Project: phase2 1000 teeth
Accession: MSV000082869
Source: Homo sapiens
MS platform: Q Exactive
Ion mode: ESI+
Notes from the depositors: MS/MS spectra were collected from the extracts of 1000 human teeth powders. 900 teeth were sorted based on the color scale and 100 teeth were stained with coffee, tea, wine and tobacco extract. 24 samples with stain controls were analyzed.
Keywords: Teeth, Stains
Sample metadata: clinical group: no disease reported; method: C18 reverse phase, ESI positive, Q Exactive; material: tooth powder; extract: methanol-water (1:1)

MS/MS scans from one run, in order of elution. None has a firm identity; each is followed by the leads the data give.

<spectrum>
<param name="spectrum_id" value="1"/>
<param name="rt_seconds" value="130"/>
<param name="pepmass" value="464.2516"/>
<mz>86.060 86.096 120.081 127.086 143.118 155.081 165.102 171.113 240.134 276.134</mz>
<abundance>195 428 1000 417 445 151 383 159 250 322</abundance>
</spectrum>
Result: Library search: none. Tentative formulas, best first: C27H34N3O4+ (100% of fragment height). By mass alone: 143.118 C7H15N2O+, 120.081 C8H10N+, 86.096 C5H12N+.

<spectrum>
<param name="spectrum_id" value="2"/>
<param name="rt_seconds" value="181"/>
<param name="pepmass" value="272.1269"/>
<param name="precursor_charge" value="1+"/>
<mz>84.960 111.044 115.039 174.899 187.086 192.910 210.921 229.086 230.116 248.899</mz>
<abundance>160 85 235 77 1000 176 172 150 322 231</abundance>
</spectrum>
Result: Composition C16H18NO3+; not identified further. This scan alone may not settle the call.

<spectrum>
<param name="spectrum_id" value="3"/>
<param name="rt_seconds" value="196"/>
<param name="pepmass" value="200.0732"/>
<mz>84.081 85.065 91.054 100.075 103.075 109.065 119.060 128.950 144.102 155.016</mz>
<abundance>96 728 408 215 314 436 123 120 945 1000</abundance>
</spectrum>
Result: C9H14NO2S+; most likely C9H13NO2S as [M+H]+. No structure assigned. Likely class: Benzene and substituted derivatives. This scan alone may not settle the call.
Structure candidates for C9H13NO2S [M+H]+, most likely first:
- N-Ethyl-o-toluenesulfonamide, CCNS(=O)(=O)c1ccccc1C, p=0.06
- N,N,2-trimethylbenzenesulfonamide, Cc1ccccc1S(=O)(=O)N(C)C, p=0.05
- something else, p=0.89

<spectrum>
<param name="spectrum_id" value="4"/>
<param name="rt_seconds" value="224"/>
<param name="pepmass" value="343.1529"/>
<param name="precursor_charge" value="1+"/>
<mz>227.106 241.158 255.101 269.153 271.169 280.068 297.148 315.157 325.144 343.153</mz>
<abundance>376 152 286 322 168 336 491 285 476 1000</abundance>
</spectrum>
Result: Main product ions: 297.148 C19H21O3+, 227.106 C15H15O2+. C20H23O5+; most likely C20H22O5 as [M+H]+. No structure assigned.

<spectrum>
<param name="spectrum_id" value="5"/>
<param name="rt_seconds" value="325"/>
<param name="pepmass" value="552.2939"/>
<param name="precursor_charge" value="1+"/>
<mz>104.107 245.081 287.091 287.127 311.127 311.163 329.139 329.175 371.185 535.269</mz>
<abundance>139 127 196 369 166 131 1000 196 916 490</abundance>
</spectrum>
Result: Tentative composition C32H42NO7+. Another ion of the same compound would help confirm this.

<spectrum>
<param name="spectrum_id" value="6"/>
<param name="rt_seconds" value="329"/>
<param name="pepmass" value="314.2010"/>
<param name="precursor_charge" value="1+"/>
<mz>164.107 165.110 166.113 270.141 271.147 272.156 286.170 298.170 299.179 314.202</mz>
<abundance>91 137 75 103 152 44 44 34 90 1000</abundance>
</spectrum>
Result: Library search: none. No formula scored well. Neutral losses: C2H4 to 286.170. By mass alone: 164.107 C10H14NO+.

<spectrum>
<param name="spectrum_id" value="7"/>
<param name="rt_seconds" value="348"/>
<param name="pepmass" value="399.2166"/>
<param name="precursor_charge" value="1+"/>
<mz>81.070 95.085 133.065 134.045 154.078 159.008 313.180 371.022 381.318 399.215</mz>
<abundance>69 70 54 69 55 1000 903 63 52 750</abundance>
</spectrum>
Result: C19H36NaO5S+; most likely C19H36O5S as [M+Na]+. No structure assigned. Likely class: Carboxylic acids and derivatives. Another ion of the same compound would help confirm this.

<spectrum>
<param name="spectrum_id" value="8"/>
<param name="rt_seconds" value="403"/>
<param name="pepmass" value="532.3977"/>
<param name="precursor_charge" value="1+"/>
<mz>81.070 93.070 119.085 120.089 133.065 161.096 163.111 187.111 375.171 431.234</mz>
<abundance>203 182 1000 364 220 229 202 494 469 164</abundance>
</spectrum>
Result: Tentative composition C32H54NO5+. Another ion of the same compound would help confirm this.

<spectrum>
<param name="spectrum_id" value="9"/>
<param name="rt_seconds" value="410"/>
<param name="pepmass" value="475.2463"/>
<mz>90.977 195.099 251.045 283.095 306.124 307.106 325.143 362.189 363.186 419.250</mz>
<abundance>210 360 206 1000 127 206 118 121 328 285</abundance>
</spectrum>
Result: Peaks explained: 325.143 C20H21O4+, 283.095 C17H15O4+. Tentative composition C30H35O5+.
